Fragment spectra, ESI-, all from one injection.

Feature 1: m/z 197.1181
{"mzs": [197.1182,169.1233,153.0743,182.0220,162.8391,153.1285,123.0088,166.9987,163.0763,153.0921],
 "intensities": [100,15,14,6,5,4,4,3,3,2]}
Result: Composition C11H17O3-; not identified further. Collision energy 27.5.

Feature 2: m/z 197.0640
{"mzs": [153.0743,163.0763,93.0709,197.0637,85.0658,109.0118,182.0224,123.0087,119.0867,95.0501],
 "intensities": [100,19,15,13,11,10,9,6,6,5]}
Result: C10H13O2S-; most likely C10H14O2S as [M-H]-. No structure assigned. Collision energy 27.5.
Fragment ions: 197.0637 = C10H13O2S- precursor | 163.0763 = C10H11O2- (H2S lost) | 153.0743 = C9H13S- (CO2 lost) | 119.0867 = C9H11- (CH2O2S lost) | 109.0118 = C6H5S- (C4H8O2 lost) | 95.0501 = C6H7O- | 93.0709 = C7H9- | 85.0658 = C5H9O-
Ranked candidates for C10H14O2S [M-H]-: 4-hydroxy-5-methyl-5-[(E)-pent-1-enyl]thiophen-2-one, CCCC=CC1(C)SC(=O)C=C1O (12%) | CC1(C)CC(=O)C2SCC(=O)CC21 (7%) | not listed (81%)

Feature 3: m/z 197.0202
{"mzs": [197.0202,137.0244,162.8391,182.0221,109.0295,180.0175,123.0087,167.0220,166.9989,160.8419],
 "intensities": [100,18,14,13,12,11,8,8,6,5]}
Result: Composition C7H5N2O5-; not identified further. Collision energy 27.5.

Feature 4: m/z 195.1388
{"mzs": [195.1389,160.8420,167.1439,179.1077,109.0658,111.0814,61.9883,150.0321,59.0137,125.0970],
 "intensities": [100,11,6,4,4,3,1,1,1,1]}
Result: Composition C12H19O2-; not identified further. Collision energy 27.5.
Fragment ions: 195.1389 = C12H19O2- precursor | 179.1077 = C11H15O2- (CH4 lost) | 167.1439 = C11H19O- (CO lost) | 125.0970 = C8H13O- (C4H6O lost) | 111.0814 = C7H11O- (C5H8O lost) | 109.0658 = C7H9O- (C5H10O lost) | 59.0137 = C2H3O2-

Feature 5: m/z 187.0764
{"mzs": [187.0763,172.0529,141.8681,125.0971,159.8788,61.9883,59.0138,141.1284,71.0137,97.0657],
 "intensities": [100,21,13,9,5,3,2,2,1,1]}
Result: Composition C12H11O2-; not identified further. Collision energy 27.5.

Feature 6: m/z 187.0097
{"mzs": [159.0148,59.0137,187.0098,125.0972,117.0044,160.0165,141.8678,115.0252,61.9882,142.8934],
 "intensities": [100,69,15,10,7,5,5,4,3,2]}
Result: Mass differences fit CO to 159.0148. Collision energy 27.5.

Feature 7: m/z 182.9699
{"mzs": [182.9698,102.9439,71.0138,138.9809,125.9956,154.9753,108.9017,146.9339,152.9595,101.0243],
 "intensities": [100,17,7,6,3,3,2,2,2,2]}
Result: C3H4O7P-; most likely C3H5O7P as [M-H]-. No structure assigned. Collision energy 27.5.

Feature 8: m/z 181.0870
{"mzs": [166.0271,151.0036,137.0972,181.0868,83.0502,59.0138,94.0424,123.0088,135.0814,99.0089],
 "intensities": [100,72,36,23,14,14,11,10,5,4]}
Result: Composition C10H13O3-; not identified further. Some main peaks are unassigned, so the spectrum may be mixed. Collision energy 27.5.

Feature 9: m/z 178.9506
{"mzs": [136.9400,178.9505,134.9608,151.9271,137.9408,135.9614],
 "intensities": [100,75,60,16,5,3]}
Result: Reads as inorganic or metal-containing ion. Collision energy 27.5.

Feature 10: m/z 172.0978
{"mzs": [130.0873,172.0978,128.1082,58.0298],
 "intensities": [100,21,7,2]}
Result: Tentatively N-acetyl-l-leucine, CC(=O)NC(CC(C)C)C(=O)O or a related isomer (C8H15NO3, [M-H]-). Class: Carboxylic acids and derivatives. Collision energy 27.5.
Fragment ions: 172.0978 = C8H14NO3- precursor | 130.0873 = C6H12NO2- (C2H2O lost) | 128.1082 = C7H14NO- (CO2 lost)
Ranked candidates for C8H15NO3 [M-H]-: N-acetyl-l-leucine, CC(=O)NC(CC(C)C)C(=O)O (52%) | N-Acetyl-allo-isoleucine, CCC(C)C(NC(C)=O)C(=O)O (19%) | not listed (29%)

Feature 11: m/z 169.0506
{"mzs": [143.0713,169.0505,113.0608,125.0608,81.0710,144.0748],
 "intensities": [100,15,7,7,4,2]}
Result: Tentative composition C8H9O4-. Some main peaks are unassigned, so the spectrum may be mixed. Collision energy 27.5.

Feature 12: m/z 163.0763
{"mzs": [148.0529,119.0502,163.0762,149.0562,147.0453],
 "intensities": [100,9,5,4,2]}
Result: C10H11O2-; most likely C10H12O2 as [M-H]-. No structure assigned. Class: Phenols. Collision energy 27.5.
Fragment ions: 163.0762 = C10H11O2- precursor | 148.0529 = C9H8O2-• | 119.0502 = C8H7O- (C2H4O lost)
Ranked candidates for C10H12O2 [M-H]-: Isoeugenol, CC=Cc1ccc(O)c(OC)c1 (24%) | Chavibetol, C=CCc1ccc(OC)c(O)c1 (11%) | o-Eugenol, C=CCc1cccc(OC)c1O (4%) | not listed (61%)

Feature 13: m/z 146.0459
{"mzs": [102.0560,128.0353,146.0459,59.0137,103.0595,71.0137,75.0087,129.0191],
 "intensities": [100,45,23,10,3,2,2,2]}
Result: [M-H]- of C5H9NO4, probably glutamic acid, NC(CCC(=O)O)C(=O)O. Class: Carboxylic acids and derivatives. Collision energy 27.5.
Fragment ions: 146.0459 = C5H8NO4- precursor | 128.0353 = C5H6NO3- (H2O lost) | 102.0560 = C4H8NO2- (CO2 lost) | 59.0137 = C2H3O2- acetate or sugar cross-ring ion
Ranked candidates for C5H9NO4 [M-H]-: glutamic acid, NC(CCC(=O)O)C(=O)O (87%) | not listed (13%)

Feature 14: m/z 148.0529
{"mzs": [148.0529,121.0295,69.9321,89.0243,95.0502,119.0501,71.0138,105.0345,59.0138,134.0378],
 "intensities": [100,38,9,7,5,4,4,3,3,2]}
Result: By mass alone: 119.0501 C8H7O-, 105.0345 C7H5O-, 95.0502 C6H7O-. Collision energy 27.5.

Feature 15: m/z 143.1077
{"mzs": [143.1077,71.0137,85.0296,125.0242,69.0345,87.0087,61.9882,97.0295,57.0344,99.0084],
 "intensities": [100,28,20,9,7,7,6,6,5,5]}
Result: Tentative composition C8H15O2-. The call may need more than this one scan. Collision energy 27.5.
Fragment ions: 143.1077 = C8H15O2- precursor | 85.0296 = C4H5O2- (C4H10 lost) | 71.0137 = C3H3O2- (C5H12 lost) | 69.0345 = C4H5O- (C4H10O lost) | 57.0344 = C3H5O- (C5H10O lost)

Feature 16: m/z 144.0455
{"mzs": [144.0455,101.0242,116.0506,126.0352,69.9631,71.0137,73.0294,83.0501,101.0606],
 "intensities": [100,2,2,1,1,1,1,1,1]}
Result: C9H6NO-; most likely C9H7NO as [M-H]-. No structure assigned. Collision energy 27.5.

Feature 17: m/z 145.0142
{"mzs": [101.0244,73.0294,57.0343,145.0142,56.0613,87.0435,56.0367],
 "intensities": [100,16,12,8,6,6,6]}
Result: [M-H]- of C5H6O5, probably Alpha-ketoglutaric acid, O=C(O)CCC(=O)C(=O)O. Collision energy 27.5.
Fragment ions: 145.0142 = C5H5O5- precursor | 101.0244 = C4H5O3- (CO2 lost) | 73.0294 = C3H5O2- (C2O3 lost) | 57.0343 = C3H5O- (C2O4 lost)
Ranked candidates for C5H6O5 [M-H]-: Alpha-ketoglutaric acid, O=C(O)CCC(=O)C(=O)O (71%) | not listed (29%)

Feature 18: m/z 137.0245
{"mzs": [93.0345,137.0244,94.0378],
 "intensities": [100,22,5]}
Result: Tentatively Salicylic acid, O=C(O)c1ccccc1O (C7H6O3, [M-H]-). Collision energy 27.5.
Fragment ions: 137.0244 = C7H5O3- precursor | 93.0345 = C6H5O- (CO2 lost)
Ranked candidates for C7H6O3 [M-H]-: Salicylic acid, O=C(O)c1ccccc1O (52%) | 4-Hydroxybenzoic acid, O=C(O)c1ccc(O)cc1 (18%) | O=C(O)C1=CC(=CO)C=C1 (5%) | not listed (25%)

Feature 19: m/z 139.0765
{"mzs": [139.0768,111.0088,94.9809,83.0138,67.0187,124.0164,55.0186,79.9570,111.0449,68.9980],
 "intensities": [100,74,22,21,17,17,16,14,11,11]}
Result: C8H11O2-; most likely C8H12O2 as [M-H]-. No structure assigned. Collision energy 27.5.

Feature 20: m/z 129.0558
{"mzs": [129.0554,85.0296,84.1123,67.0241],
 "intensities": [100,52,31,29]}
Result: C6H9O3-; most likely C6H10O3 as [M-H]-. No structure assigned. Collision energy 27.5.

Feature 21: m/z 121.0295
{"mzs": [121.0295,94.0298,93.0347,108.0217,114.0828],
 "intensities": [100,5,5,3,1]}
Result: C7H5O2-; most likely C7H6O2 as [M-H]-. No structure assigned. Collision energy 27.5.
Fragment ions: 121.0295 = C7H5O2- precursor | 108.0217 = C6H4O2-• | 93.0347 = C6H5O- (CO lost)
Ranked candidates for C7H6O2 [M-H]-: 2-Hydroxybenzaldehyde, O=Cc1ccccc1O (41%) | 3-Hydroxybenzaldehyde, O=Cc1cccc(O)c1 (6%) | not listed (53%)

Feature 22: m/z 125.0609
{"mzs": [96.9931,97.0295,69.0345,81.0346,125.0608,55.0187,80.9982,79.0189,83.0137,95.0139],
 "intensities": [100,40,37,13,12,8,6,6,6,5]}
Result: C7H9O2-; most likely C7H10O2 as [M-H]-. No structure assigned. Collision energy 27.5.

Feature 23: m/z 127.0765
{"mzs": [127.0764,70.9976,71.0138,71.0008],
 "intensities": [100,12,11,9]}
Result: C7H11O2-; most likely C7H12O2 as [M-H]-. No structure assigned. Collision energy 27.5.

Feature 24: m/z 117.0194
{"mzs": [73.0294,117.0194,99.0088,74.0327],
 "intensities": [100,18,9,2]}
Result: [M-H]- of C4H6O4, probably Succinic acid, O=C(O)CCC(=O)O. Collision energy 27.5.
Fragment ions: 117.0194 = C4H5O4- precursor | 99.0088 = C4H3O3- (H2O lost) | 73.0294 = C3H5O2- (CO2 lost)
Ranked candidates for C4H6O4 [M-H]-: Succinic acid, O=C(O)CCC(=O)O (73%) | not listed (27%)

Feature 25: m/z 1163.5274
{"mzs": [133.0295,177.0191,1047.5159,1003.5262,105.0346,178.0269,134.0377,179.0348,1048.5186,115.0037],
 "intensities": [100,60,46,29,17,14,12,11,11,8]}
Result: Tentative composition C58H83O24-. Collision energy 27.5.
Fragment ions: 179.0348 = C9H7O4- | 178.0269 = C9H6O4-• | 177.0191 = C9H5O4- | 134.0377 = C8H6O2-• | 133.0295 = C8H5O2- | 115.0037 = C4H3O4- | 105.0346 = C7H5O-

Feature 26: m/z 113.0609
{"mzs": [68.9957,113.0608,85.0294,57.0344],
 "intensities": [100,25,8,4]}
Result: Composition C6H9O2-; not identified further. Some main peaks are unassigned, so the spectrum may be mixed. Collision energy 27.5.

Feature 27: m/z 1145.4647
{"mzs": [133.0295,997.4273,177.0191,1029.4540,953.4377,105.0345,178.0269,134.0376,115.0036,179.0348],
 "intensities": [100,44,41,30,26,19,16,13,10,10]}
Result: By mass alone: 115.0036 C4H3O4-, 105.0345 C7H5O-. Collision energy 27.5.

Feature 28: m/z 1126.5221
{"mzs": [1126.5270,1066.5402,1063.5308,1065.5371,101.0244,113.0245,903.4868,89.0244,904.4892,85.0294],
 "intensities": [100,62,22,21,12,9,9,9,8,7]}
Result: By mass alone: 113.0245 C5H5O3-, 101.0244 C4H5O3-, 89.0244 C3H5O3-, 85.0294 C4H5O2-. Collision energy 27.5.

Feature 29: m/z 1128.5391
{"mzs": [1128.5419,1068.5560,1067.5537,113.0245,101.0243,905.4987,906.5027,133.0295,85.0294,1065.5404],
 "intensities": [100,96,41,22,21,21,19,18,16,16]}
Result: By mass alone: 113.0245 C5H5O3-, 101.0243 C4H5O3-, 85.0294 C4H5O2-. Collision energy 27.5.

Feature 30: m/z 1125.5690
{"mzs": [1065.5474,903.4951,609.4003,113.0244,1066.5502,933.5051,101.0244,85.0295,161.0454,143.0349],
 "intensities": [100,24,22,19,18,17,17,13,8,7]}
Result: C53H89O25-; most likely C51H86O23 as [M+CH3COO]-. No structure assigned. Collision energy 27.5.

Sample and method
Study organism: Solanum nigrum
Mass spectrometer: Q Exactive
Project: Reference metabolome of Solanum nigrum, several tissues, redundant spectra removed
